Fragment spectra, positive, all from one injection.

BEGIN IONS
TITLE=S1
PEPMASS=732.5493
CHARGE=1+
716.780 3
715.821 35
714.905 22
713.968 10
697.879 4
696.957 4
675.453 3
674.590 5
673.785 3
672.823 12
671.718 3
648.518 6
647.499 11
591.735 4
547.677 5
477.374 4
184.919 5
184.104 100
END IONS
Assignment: Tentative composition C40H79NO8P+. A better scan would help confirm this. Much of the strong signal is not assigned to this ion. Eluted at 5387 s.

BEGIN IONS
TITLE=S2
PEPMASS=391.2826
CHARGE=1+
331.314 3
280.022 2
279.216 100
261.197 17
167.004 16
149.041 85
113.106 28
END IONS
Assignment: Reads as siloxane background ion. Eluted at 5393 s.

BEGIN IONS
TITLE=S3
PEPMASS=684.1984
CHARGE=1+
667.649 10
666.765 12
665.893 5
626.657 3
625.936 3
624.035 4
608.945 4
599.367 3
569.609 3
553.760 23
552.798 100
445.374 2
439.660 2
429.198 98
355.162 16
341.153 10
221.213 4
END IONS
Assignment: Reads as siloxane background ion. A better scan would help confirm this. Eluted at 5397 s.

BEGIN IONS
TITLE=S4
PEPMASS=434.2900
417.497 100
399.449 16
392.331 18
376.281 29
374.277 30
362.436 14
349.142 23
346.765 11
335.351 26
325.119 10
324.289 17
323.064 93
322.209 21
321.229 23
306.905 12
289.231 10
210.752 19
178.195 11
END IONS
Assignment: Tentative composition C25H40NO5+. Much of the strong signal is not assigned to this ion. Eluted at 5405 s.

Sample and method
Sample origin: Homo sapiens
Acquired on: LTQ Orbitrap Velos
Sample metadata: material: primary human airway epithelial cells; treatment: mock infection; time: 0 h; method: lipidomics LC-MS/MS positive mode, HSS T3 column, LTQ Orbitrap Velos
Study: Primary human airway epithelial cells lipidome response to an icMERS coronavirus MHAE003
